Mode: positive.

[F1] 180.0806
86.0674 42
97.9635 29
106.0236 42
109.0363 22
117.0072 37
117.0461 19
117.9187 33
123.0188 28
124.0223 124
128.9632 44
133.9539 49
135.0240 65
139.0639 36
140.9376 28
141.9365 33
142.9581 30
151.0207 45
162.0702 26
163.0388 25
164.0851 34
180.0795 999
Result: Neutral losses: H2O to 162.0702. Observed at 66 s.

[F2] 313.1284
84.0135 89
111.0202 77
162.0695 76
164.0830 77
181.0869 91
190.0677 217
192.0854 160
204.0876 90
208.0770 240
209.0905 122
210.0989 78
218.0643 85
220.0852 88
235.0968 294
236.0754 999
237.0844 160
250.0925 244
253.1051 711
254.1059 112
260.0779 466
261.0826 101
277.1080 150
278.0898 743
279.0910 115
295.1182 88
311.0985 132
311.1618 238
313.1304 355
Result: Best ion formula, uncertain: C15H21O7+. The call may need more than this one scan. Some main peaks are unassigned, so the spectrum may be mixed. Observed at 102 s.

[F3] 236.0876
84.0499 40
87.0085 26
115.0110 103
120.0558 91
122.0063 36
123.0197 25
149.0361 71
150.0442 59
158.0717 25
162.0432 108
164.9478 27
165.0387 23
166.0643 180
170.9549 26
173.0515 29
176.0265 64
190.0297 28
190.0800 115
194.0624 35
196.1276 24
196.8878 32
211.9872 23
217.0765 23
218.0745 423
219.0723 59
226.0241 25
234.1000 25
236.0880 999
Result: Neutral losses: CH2O2 to 190.0800. Low-mass fragments fit 87.0085 C3H3O3+. Observed at 64 s.

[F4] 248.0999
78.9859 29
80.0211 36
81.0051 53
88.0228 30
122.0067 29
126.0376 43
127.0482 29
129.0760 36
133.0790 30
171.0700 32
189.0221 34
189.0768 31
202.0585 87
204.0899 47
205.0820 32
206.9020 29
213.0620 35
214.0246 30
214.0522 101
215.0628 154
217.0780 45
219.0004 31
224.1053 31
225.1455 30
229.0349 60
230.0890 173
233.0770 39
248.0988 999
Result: Neutral losses: H2O to 230.0890, H2O + NH3 to 213.0620. Observed at 63 s.

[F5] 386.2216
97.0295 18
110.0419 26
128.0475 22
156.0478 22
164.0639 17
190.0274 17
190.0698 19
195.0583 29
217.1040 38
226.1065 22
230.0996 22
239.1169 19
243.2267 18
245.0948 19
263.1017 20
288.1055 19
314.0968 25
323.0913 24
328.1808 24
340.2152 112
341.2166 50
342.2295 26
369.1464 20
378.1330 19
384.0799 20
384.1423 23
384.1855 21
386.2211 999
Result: Neutral losses: CO2 to 342.2295, CH2O2 to 340.2152. Observed at 109 s.

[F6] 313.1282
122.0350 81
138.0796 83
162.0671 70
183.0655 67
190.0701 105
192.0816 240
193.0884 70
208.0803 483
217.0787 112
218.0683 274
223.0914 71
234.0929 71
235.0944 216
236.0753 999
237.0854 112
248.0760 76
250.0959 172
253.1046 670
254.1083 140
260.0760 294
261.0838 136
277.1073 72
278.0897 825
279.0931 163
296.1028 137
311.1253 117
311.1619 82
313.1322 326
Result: Best ion formula, uncertain: C15H21O7+. The call may need more than this one scan. Some main peaks are unassigned, so the spectrum may be mixed. Observed at 102 s.

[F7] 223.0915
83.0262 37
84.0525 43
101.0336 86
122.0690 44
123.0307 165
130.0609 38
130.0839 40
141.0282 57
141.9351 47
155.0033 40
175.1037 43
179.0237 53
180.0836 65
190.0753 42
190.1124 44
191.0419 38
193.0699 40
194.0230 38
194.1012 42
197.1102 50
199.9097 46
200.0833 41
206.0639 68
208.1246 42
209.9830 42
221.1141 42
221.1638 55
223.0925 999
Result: Neutral losses: NH3 to 206.0639, HNCO to 180.0836. Observed at 108 s.

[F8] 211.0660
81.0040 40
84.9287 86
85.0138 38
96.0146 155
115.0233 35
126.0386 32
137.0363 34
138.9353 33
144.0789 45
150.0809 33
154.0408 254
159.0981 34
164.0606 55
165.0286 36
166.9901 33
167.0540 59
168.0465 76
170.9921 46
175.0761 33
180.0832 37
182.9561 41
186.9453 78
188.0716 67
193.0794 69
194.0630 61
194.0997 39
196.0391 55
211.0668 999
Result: No confident match or formula. Observed at 81 s.

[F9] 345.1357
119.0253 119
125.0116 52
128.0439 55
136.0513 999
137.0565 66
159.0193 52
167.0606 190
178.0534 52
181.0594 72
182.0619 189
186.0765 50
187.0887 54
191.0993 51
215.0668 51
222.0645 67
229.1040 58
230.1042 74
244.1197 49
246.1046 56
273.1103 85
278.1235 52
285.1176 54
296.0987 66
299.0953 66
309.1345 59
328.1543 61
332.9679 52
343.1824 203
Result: Best ion formula, uncertain: C19H21O6+. A better scan would help confirm this. Observed at 62 s.
Peak formulas, by exact mass: 136.0513 = C8H8O2+•

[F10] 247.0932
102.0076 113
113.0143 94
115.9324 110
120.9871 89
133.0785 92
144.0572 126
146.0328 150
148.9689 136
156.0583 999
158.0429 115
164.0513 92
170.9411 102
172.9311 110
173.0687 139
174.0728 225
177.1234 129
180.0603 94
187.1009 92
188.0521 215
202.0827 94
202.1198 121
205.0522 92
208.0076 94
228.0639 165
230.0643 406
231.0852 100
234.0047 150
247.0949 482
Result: Neutral losses: NH3 to 230.0643. Observed at 90 s.

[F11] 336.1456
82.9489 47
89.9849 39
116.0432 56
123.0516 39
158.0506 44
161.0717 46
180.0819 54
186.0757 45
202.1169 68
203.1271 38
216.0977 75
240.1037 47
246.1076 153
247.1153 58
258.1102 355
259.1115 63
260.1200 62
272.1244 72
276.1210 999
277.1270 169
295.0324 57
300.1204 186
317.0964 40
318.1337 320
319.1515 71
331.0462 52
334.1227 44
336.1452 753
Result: Best ion formula, uncertain: C17H22NO6+. A better scan would help confirm this. Observed at 83 s.

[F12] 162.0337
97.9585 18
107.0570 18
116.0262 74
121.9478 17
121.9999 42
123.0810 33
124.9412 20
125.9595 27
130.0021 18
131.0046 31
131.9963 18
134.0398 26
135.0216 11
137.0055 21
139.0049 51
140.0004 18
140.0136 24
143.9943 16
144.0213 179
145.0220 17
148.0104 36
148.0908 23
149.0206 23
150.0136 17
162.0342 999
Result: Neutral losses: H2O to 144.0213. Observed at 93 s.

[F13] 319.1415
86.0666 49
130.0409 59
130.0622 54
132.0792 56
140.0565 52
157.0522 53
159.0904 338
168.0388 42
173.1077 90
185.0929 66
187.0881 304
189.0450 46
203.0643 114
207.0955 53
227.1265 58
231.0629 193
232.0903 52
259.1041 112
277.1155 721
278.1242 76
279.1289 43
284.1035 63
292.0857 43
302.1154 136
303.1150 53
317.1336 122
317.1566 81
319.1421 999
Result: Best ion formula, uncertain: C15H19N4O4+. Observed at 116 s.

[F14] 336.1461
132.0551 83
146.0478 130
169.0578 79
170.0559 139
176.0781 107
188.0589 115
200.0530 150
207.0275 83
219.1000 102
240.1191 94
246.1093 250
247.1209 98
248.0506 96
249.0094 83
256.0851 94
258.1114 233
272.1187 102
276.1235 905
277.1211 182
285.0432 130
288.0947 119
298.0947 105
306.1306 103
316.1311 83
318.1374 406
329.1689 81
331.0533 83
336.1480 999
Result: Neutral losses: C2H4O2 to 276.1235. Low-mass fragments fit 132.0551 C7H6N3+. Observed at 82 s.

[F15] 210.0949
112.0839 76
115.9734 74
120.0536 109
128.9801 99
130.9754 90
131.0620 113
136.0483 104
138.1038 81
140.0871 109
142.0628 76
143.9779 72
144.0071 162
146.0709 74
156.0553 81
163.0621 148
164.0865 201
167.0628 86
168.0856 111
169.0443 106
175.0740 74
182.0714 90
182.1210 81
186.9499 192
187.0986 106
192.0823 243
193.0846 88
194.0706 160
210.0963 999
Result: Neutral losses: H2O to 192.0823. Observed at 68 s.

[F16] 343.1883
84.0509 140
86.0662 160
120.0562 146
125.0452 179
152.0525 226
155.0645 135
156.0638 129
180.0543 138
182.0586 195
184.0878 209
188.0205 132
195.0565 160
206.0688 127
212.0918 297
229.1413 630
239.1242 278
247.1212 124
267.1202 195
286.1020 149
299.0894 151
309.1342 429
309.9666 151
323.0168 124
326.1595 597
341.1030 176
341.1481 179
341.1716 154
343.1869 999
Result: Neutral losses: NH3 to 326.1595. Observed at 88 s.

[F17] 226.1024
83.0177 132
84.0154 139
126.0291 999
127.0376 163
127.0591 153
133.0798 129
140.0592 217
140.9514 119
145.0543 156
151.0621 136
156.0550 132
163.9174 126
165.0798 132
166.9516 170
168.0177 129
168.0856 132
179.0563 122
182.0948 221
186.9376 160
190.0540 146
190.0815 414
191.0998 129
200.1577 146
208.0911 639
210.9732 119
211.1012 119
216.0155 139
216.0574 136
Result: Neutral losses: H2O to 208.0911. Observed at 73 s.

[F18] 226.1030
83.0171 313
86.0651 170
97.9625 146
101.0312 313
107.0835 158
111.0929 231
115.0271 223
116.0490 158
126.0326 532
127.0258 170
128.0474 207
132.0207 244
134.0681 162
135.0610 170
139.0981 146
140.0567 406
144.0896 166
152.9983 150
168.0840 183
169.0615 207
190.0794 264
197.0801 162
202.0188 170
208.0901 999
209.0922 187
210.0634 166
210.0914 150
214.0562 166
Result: Neutral losses: H2O to 208.0901. Observed at 75 s.

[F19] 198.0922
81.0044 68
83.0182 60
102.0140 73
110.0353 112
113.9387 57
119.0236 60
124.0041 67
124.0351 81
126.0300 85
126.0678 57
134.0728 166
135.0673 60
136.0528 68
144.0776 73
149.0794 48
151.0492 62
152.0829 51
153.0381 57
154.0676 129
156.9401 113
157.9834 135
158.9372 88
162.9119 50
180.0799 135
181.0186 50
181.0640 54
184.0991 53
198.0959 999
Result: Neutral losses: NH3 to 181.0640, H2O to 180.0799. Observed at 73 s.

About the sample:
Organism or sample type: Homo sapiens
MS platform: maXis
Treatment: storage in 95% ethanol
Material: feces on swab
Study: 20200205 FecalKit LCMS Evaluation
